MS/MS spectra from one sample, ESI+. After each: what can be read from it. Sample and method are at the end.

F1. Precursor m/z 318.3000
318.3001 100.0% = precursor, 312.0509 3.3%, 271.2812 4.2%, 270.2794 43.5% = C17H36NO+, 122.0809 3.7% = C4H12NO3+, 88.0758 12.7% = C4H10NO+, 74.0601 3.8% = C3H8NO+, 58.0657 3.5% = C3H8N+, 56.0501 3.8% = C3H6N+
Interpretation: [M+H]+ of C18H39NO3; a weak lead is N,N-bis(2-hydroxyethyl)tetradecan-1-amine oxide, CCCCCCCCCCCCCC[N+]([O-])(CCO)CCO or something close to it. Likely class: Organonitrogen compounds. Retention 344 s.
Structure candidates for C18H39NO3 [M+H]+, most likely first: N,N-bis(2-hydroxyethyl)tetradecan-1-amine oxide, CCCCCCCCCCCCCC[N+]([O-])(CCO)CCO, p=68%; none of these, p=32%

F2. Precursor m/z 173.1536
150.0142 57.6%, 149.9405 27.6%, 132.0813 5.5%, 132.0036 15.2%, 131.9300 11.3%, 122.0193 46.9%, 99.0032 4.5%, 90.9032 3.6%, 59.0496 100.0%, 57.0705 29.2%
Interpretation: Tentatively Heptanal propyleneglycol acetal, CCCCCCC1OCC(C)O1 (C10H20O2, [M+H]+). Retention 340 s.

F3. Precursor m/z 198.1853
198.1853 58.4% = precursor, 158.1539 100.0% = C9H20NO+, 158.0025 3.8%, 133.9753 3.4%, 125.0025 12.5%, 115.9646 13.7%, 106.9922 4.2%, 102.0912 12.0% = C5H12NO+, 91.0543 32.6% = C7H7+, 75.9450 3.2%, 74.9312 6.5%, 74.0967 15.1% = C4H12N+
Interpretation: Tentative composition C12H24NO+. The call may need more than this one scan. Retention 273 s.

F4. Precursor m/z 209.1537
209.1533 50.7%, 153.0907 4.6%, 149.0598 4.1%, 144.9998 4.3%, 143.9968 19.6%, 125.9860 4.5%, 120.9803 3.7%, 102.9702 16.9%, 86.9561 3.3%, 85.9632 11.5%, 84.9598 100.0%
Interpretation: Tentative composition C13H21O2+. This ion alone may not settle the call. Some main peaks are unassigned, so the spectrum may be mixed. Retention 250 s.

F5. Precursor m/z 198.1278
198.1280 5.9% = precursor, 174.9858 24.5%, 158.0036 4.4%, 142.8167 3.3%, 125.0024 13.1%, 116.0019 3.6%, 115.9639 17.0%, 106.9917 4.1%, 106.0651 3.7%, 100.0759 3.1%, 92.0580 3.3%, 91.0543 100.0% = C7H7+, 74.0967 16.6%
Interpretation: Tentative composition C14H16N+. The call may need more than this one scan. Retention 133 s.

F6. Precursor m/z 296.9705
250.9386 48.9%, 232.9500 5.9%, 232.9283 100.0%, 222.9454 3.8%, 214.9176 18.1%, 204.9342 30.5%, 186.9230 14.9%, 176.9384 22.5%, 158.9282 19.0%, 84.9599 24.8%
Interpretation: Reads as inorganic or metal-containing ion. Retention 133 s.

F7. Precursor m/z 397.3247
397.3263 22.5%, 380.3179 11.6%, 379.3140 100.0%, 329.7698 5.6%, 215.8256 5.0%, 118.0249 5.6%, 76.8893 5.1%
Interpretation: Neutral losses: H2O to 379.3140. Ranked ion formulas (unconfirmed): C23H45N2OS+ (score 0.14, explains 44%). Retention 345 s.

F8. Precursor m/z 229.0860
229.0859 62.1% = precursor, 187.9839 4.9%, 174.8132 4.7%, 151.0390 100.0% = C8H7O3+, 149.1717 5.5%, 124.1256 4.9%, 105.0335 61.8% = C7H5O+
Interpretation: Tentatively oxybenzone, COc1ccc(C(=O)c2ccccc2)c(O)c1 (C14H12O3, [M+H]+). Retention 349 s.
Structure candidates for C14H12O3 [M+H]+, most likely first: oxybenzone, COc1ccc(C(=O)c2ccccc2)c(O)c1, p=61%; (2,6-dihydroxy-4-methylphenyl)-phenylmethanone, Cc1cc(O)c(C(=O)c2ccccc2)c(O)c1, p=5%; (2-hydroxy-5-methoxyphenyl)-phenylmethanone, COc1ccc(O)c(C(=O)c2ccccc2)c1, p=5%; none of these, p=29%

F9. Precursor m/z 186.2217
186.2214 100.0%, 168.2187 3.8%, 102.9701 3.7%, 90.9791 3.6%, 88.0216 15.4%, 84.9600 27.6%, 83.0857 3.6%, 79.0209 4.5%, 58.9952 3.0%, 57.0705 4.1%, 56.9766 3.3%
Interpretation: Tentative composition C12H28N+. Retention 274 s.

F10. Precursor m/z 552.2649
398.1613 3.9%, 379.0260 3.9%, 265.8311 3.9%, 259.1164 5.8% = C12H19O6+, 173.0812 6.6% = C8H13O4+, 155.0703 44.4% = C8H11O3+, 87.0443 17.9% = C4H7O2+, 69.0338 100.0% = C4H5O+, 61.0022 3.6%
Interpretation: [M+NH4]+ of C24H38O13, probably CC(O)CC(=O)OC(C)CC(=O)OC(C)CC(=O)OC(C)CC(=O)OC(C)CC(=O)OC(C)CC(=O)O. Likely class: Carboxylic acids and derivatives. Retention 281 s.
Structure candidates for C24H38O13 [M+NH4]+, most likely first: CC(O)CC(=O)OC(C)CC(=O)OC(C)CC(=O)OC(C)CC(=O)OC(C)CC(=O)OC(C)CC(=O)O, p=78%; none of these, p=22%

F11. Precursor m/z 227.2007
191.1801 8.1% = C14H23+, 186.1853 100.0%, 151.1479 22.8% = C11H19+, 149.1327 19.8% = C11H17+, 125.1440 4.4%, 123.1173 8.5% = C9H15+, 121.1010 23.0% = C9H13+, 117.0429 4.7%, 116.1071 18.7%, 109.1012 31.0% = C8H13+, 107.0858 8.1% = C8H11+, 95.0856 41.8% = C7H11+, 90.9769 7.0%, 85.0651 5.3% = C5H9O+, 84.9597 6.4%, 83.0857 10.3% = C6H11+, 81.0701 7.8% = C6H9+, 71.0857 7.0% = C5H11+, 69.0702 24.5% = C5H9+, 59.9086 4.8%, 57.0705 5.4% = C4H9+, 55.0549 4.7% = C4H7+
Interpretation: Ion C14H27O2+, likely [M+H]+ of C14H26O2; structure open. Retention 333 s.

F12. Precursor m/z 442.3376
175.1327 12.8% = C9H19O3+, 117.0911 49.1% = C6H13O2+, 59.0496 100.0% = C3H7O+
Interpretation: [M+NH4]+ of C21H44O8, probably PPG (7), CC(O)COC(C)COC(C)COC(C)COC(C)COC(C)COC(C)CO. Likely class: Organooxygen compounds. Retention 252 s.
Structure candidates for C21H44O8 [M+NH4]+, most likely first: PPG (7), CC(O)COC(C)COC(C)COC(C)COC(C)COC(C)COC(C)CO, p=85%; CC(O)COCC(C)OCC(C)OCC(C)OCC(C)OCC(C)OCC(C)O, p=3%; none of these, p=12%

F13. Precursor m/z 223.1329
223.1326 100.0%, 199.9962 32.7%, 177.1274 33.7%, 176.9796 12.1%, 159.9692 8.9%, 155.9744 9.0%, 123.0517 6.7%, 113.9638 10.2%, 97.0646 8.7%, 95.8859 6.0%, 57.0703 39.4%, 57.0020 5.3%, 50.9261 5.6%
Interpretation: Ion C13H19O3+, likely [M+H]+ of C13H18O3; structure open. Retention 276 s.

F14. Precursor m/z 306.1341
306.1330 27.7% = precursor, 271.8650 5.1%, 232.2190 5.1%, 167.9938 100.0% = C7H6NS2+, 97.1012 9.3% = C7H13+, 83.0856 28.9% = C6H11+, 69.0701 8.2% = C5H9+, 60.0619 4.3%, 55.0549 5.8% = C4H7+
Interpretation: Tentative composition C17H24NS2+. Retention 266 s.

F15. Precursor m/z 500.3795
371.8972 6.7%, 344.9213 6.5%, 339.3502 6.3%, 175.1324 21.6% = C9H19O3+, 117.0910 36.9% = C6H13O2+, 59.0496 100.0% = C3H7O+
Interpretation: [M+NH4]+ of C24H50O9, probably PPG (8), CC(O)COC(C)COC(C)COC(C)COC(C)COC(C)COC(C)COC(C)CO. Retention 272 s.
Structure candidates for C24H50O9 [M+NH4]+, most likely first: PPG (8), CC(O)COC(C)COC(C)COC(C)COC(C)COC(C)COC(C)COC(C)CO, p=71%; CC(O)COC(C)COC(C)COC(C)COCC(C)OCC(C)OCC(C)OCC(C)O, p=6%; none of these, p=23%

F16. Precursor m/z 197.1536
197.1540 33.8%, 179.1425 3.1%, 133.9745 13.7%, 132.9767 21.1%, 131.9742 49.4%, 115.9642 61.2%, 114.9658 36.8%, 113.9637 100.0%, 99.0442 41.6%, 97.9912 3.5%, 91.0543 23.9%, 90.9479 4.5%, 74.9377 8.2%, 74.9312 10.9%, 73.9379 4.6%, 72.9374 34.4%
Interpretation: Reads as inorganic or metal-containing ion. Retention 327 s.

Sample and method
Instrument: Q Exactive
Method: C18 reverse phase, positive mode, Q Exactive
Run type: blank
Title: ONR Primary - Stool
Tags: sleep, GNPS, ONR, Stool, Metabolomics
MassIVE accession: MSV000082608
